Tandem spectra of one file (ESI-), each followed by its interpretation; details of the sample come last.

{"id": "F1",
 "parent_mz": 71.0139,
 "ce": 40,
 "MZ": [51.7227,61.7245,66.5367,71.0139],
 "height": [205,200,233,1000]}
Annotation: The ion is C3H3O2-. May be an in-source fragment. Retention time: 14.7 min.

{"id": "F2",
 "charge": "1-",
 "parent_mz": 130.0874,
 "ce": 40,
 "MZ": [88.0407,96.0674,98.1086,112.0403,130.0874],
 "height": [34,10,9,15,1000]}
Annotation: The ion is C6H12NO2-. Retention time: 14.7 min.

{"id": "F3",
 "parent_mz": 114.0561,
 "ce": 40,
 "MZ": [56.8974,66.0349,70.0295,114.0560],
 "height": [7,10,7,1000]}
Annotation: Likely formula C5H9NO2 ([M-H]-, ion C5H8NO2-). Retention time: 14.7 min.
Ranked candidates for C5H9NO2 [M-H]-: N-(3-oxo-propylidenyl)-ethanolamine, O=CCC=NCCO (0.28); other (0.72)
Peaks: 114.0560: C5H8NO2- precursor; 70.0295: C3H4NO- (loss of C2H4O); 66.0349: C4H4N- (loss of CH4O2)

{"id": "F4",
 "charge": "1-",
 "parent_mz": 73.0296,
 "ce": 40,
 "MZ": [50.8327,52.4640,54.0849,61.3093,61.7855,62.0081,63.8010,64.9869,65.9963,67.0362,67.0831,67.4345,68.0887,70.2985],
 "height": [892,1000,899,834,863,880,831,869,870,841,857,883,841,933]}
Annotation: The ion is C3H5O2-. May be an in-source fragment. Much of the strong signal is not assigned to this ion. Retention time: 14.8 min.

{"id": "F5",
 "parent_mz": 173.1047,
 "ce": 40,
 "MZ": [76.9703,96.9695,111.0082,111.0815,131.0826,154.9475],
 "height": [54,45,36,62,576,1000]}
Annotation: Best ion formula, uncertain: C6H13N4O2-. A better scan would help confirm this. Much of the strong signal is not assigned to this ion. The spectrum may be mixed. Retention time: 14.8 min.

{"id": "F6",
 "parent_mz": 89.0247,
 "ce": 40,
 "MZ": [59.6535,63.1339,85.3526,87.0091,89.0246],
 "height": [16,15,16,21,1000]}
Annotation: The ion is C3H5O3-. A better scan would help confirm this. Retention time: 15.0 min.

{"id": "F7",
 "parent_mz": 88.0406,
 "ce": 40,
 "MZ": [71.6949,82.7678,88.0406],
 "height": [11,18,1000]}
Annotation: The ion is C3H6NO2-. May be an in-source fragment. Retention time: 15.1 min.

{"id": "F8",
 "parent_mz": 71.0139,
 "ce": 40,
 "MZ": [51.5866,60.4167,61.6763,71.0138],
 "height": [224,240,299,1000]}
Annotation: The ion is C3H3O2-. May be an in-source fragment. Retention time: 15.1 min.

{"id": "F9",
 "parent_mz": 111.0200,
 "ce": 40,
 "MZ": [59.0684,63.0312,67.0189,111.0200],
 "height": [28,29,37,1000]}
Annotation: The ion is C4H3N2O2-. Retention time: 15.2 min.

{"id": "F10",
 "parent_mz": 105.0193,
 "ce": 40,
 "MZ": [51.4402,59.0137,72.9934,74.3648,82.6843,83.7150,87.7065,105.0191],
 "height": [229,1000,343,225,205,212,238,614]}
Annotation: The ion is C3H5O4-. Likely class: Organooxygen compounds. Retention time: 15.2 min.
Peaks: 105.0191: C3H5O4- precursor; 72.9934: C2HO3- (loss of CH4O); 59.0137: C2H3O2- (loss of CH2O2)

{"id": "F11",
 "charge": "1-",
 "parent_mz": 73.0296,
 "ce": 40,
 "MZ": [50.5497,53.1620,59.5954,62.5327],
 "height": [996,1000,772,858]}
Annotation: Best ion formula, uncertain: C3H5O2-. May be an in-source fragment. Much of the strong signal is not assigned to this ion. Retention time: 15.2 min.

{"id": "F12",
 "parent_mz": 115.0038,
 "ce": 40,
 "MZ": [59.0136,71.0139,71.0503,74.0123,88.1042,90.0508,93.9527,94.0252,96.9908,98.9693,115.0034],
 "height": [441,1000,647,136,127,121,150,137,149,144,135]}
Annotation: The ion is C4H3O4-. This ion alone may not settle the call. The spectrum may be mixed. Retention time: 15.3 min.

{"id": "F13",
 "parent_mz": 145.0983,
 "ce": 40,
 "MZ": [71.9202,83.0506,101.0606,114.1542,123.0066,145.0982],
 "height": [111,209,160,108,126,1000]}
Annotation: Likely formula C6H14N2O2 ([M-H]-, ion C6H13N2O2-). Retention time: 15.3 min.
Peaks: 145.0982: C6H13N2O2- precursor; 101.0606: C5H9O2- (loss of CH4N2); 83.0506: C5H7O- (loss of CH6N2O)

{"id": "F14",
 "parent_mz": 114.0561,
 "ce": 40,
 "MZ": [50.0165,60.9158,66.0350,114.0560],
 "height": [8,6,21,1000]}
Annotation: Likely formula C5H9NO2 ([M-H]-, ion C5H8NO2-). Retention time: 15.3 min.
Peaks: 114.0560: C5H8NO2- precursor; 66.0350: C4H4N- (loss of CH4O2); 50.0165: C4H2-•

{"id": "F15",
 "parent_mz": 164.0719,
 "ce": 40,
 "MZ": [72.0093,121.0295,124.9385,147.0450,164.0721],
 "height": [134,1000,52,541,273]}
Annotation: [M-H]- of C9H11NO2; best candidate, uncertain: Phenylalanine, NC(Cc1ccccc1)C(=O)O. Retention time: 15.3 min.
Ranked candidates for C9H11NO2 [M-H]-: Phenylalanine, NC(Cc1ccccc1)C(=O)O (0.54); other (0.46)
Peaks: 164.0721: C9H10NO2- precursor; 147.0450: C9H7O2- (loss of NH3); 121.0295: C7H5O2- (loss of C2H5N); 72.0093: C2H2NO2- (loss of C7H8)

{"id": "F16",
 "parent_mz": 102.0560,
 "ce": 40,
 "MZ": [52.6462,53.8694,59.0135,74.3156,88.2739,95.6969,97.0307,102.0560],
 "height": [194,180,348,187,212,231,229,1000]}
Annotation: The ion is C4H8NO2-. A better scan would help confirm this. Retention time: 15.3 min.

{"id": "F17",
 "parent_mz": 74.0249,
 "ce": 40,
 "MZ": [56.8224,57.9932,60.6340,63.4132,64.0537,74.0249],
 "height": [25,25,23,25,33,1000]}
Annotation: The ion is C2H4NO2-. May be an in-source fragment. Retention time: 15.4 min.

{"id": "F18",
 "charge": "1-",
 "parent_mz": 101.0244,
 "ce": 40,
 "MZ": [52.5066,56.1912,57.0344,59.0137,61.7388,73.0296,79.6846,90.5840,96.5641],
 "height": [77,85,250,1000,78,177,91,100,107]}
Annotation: The ion is C4H5O3-. Retention time: 15.4 min.
Peaks: 73.0296: C3H5O2- (loss of CO); 59.0137: C2H3O2- (loss of C2H2O); 57.0344: C3H5O- (loss of CO2)

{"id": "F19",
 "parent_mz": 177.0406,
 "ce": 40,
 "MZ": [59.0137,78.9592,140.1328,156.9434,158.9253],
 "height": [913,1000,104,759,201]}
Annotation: Best ion formula, uncertain: C6H9O6-. Much of the strong signal is not assigned to this ion. The spectrum may be mixed. Retention time: 15.5 min.

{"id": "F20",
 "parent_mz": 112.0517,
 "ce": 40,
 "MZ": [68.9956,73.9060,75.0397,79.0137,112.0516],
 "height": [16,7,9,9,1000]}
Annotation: Best ion formula, uncertain: C4H6N3O-. Retention time: 15.5 min.

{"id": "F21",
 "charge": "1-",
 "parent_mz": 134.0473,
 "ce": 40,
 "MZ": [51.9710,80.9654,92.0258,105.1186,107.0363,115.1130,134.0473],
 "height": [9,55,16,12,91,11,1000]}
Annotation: The ion is C5H4N5-. A better scan would help confirm this. Retention time: 15.5 min.
Peaks: 134.0473: C5H4N5- precursor; 107.0363: C4H3N4- (loss of HCN); 92.0258: C4H2N3- (loss of CH2N2)

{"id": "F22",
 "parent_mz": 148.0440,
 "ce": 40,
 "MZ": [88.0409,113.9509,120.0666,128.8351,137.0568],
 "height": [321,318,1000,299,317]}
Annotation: The ion is C5H10NO2S-. A better scan would help confirm this. Much of the strong signal is not assigned to this ion. The spectrum may be mixed. Retention time: 15.5 min.

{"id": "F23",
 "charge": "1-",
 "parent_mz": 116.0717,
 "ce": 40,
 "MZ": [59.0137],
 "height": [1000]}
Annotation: The ion is C5H10NO2-. Retention time: 15.7 min.
Peaks: 59.0137: C2H3O2- (loss of C3H7N)

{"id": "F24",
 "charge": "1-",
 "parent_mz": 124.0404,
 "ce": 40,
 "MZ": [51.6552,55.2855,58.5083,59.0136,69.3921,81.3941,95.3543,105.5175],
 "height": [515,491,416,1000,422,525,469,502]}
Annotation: Best ion formula, uncertain: C6H6NO2-. A better scan would help confirm this. Much of the strong signal is not assigned to this ion. Retention time: 15.7 min.

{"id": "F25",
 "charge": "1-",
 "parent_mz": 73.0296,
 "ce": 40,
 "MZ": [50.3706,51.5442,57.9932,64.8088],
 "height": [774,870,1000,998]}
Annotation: The ion is C3H5O2-. May be an in-source fragment. Much of the strong signal is not assigned to this ion. Retention time: 15.8 min.

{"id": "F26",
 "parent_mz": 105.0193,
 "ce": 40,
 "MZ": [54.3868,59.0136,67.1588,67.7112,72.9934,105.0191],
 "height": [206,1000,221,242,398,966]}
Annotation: The ion is C3H5O4-. Likely class: Organooxygen compounds. Retention time: 15.8 min.
Peaks: 105.0191: C3H5O4- precursor; 72.9934: C2HO3- (loss of CH4O); 59.0136: C2H3O2- (loss of CH2O2)

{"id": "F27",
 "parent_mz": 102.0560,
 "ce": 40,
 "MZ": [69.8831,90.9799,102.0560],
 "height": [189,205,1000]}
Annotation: Best ion formula, uncertain: C4H8NO2-. A better scan would help confirm this. The spectrum may be mixed. Retention time: 15.8 min.

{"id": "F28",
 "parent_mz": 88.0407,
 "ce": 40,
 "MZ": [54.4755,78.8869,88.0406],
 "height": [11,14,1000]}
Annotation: The ion is C3H6NO2-. May be an in-source fragment. Retention time: 15.9 min.

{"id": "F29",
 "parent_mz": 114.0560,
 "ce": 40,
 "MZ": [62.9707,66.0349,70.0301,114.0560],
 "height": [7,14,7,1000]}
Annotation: Likely formula C5H9NO2 ([M-H]-, ion C5H8NO2-). Retention time: 15.9 min.
Peaks: 114.0560: C5H8NO2- precursor; 70.0301: C3H4NO- (loss of C2H4O); 66.0349: C4H4N- (loss of CH4O2)

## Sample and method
Organism: Homo sapiens
Instrument: Thermo Q Exactive Plus Orbitrap
Clinical group: glioblastoma
Material: peripheral blood myeloid cells
Run details: chromatography: HILIC; Water''s Xbridge amide (100 x 3mm, 3.5 um); treatment: PBMC
Data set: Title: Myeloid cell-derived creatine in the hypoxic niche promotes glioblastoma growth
